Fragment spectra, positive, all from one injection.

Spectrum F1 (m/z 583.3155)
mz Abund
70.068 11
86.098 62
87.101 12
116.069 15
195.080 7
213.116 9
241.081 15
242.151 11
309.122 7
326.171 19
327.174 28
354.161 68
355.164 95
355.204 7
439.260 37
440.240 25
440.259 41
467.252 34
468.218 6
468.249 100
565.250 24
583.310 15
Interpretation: C27H44N5O9+; most likely C27H43N5O9 as [M+H]+. No structure assigned. What was isolated is the M+1 isotope of that ion. Confidence 0.76. Retention time: 14.4 min.

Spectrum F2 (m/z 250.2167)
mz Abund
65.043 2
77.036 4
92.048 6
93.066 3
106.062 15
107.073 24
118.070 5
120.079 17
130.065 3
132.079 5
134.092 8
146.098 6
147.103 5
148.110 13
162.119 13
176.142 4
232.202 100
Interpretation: No confident formula. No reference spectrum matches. Retention time: 14.4 min.

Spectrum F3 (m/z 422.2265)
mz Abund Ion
86.098 13
120.082 11 C8H10N+
138.049 8
168.137 33 C8H19NNaO+
178.046 35 C4H8N3O5+
233.142 7
235.062 10
238.108 25 C12H16NO4+
245.119 11
263.172 26 C13H24N2NaO2+
291.131 95 C13H20N2NaO4+
298.102 8
306.178 8 C14H25N3NaO3+
309.115 11
309.132 14
309.141 14 C13H22N2NaO5+
309.161 8
309.178 8 C14H26N2NaO4+
376.269 9
404.195 16
404.218 100 C19H31N3NaO5+ loss of H2O
405.205 13
Interpretation: Ion formula probably C19H33N3NaO6+. Confidence 0.54. Retention time: 14.4 min.

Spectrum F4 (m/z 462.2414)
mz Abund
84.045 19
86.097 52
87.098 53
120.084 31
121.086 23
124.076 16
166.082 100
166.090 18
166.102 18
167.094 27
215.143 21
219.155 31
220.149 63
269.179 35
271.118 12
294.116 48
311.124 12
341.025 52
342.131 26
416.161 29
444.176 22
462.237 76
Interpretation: Ion formula probably C23H33N4O6+. What was isolated is the M+1 isotope of that ion. Retention time: 14.4 min.

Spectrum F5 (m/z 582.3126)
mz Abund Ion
70.066 5 C4H8N+
84.042 7
86.099 49
116.073 12
195.074 2
195.083 4
199.172 2
213.087 5 C9H13N2O4+
214.090 3
223.075 3
229.157 9
241.084 14 C10H13N2O5+
261.079 3
322.147 2
326.166 17 C10H24N5O7+
338.177 3
354.165 100
439.256 67 C21H35N4O6+
467.248 86 C22H35N4O7+
538.164 3
564.260 2
582.310 23 precursor
Interpretation: C27H44N5O9+; most likely C27H43N5O9 as [M+H]+. No structure assigned. Likely class: Polypeptides. Confidence 0.87. Retention time: 14.4 min.

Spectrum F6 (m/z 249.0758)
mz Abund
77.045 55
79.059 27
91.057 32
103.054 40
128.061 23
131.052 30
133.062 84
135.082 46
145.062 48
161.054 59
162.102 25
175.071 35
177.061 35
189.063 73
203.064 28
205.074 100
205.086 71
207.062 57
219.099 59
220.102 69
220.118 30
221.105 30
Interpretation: Ion formula probably C13H13O5+. Much of the strong signal is not assigned to this ion. Retention time: 14.5 min.

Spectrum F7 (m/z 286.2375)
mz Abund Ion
55.059 3
67.059 3
69.075 3
70.067 6
81.070 6 C6H9+
126.090 2
135.048 2
137.061 22 C8H9O2+
166.068 3
168.140 2
179.064 5
179.074 10
225.073 3
230.088 2
250.197 2
250.218 19 C16H28NO+ loss of 2 H2O
250.244 2
268.103 3
268.227 100 C16H30NO2+ loss of H2O
286.238 79 precursor
Interpretation: C16H32NO3+; most likely C16H31NO3 as [M+H]+. No structure assigned. A better scan would help confirm this. Confidence 0.89. Retention time: 14.5 min.
Ranked candidates for C16H31NO3 [M+H]+: CC1NC(CCCCCCCCCC(=O)O)CCC1O (in silico), p=13%; something else, p=87%

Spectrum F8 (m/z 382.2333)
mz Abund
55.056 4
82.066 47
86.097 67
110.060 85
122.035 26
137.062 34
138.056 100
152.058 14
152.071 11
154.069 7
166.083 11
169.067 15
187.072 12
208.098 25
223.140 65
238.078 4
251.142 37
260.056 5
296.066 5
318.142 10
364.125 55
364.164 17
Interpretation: By mass alone: 86.097 C5H12N+, 82.066 C5H8N+. Commonly read as 86.097 (leucine or isoleucine immonium), though other structures fit. Ranked ion formulas (unconfirmed): C19H32N3O5+ (62% of fragment height). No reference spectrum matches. Retention time: 14.5 min.

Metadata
Source given for the study: vinegar
Instrument: Agilent 5977B,  TripleTOF5600
Material: commercial vinegar
Study: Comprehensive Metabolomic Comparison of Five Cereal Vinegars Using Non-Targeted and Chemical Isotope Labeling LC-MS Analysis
